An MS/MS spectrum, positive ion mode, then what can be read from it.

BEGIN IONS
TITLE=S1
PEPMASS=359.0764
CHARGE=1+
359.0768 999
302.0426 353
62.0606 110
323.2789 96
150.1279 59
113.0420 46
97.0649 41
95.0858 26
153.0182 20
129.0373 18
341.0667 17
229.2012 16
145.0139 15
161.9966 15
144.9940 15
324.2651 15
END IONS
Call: Fragments with one fitting formula: 150.1279 C10H16N+, 97.0649 C6H9O+, 95.0858 C7H11+, 62.0606 C2H8NO+. Formula: undetermined. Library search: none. Eluted at 9.0 min.

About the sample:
Acquired on: Q Exactive
Study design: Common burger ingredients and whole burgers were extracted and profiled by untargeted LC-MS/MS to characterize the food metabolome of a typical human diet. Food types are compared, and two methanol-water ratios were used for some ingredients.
Run details: extract: methanol-water 1:1; material: Onions; method: reverse phase C18, positive ESI, Q Exactive
Data set: Burger ingredients common human diet
Keywords: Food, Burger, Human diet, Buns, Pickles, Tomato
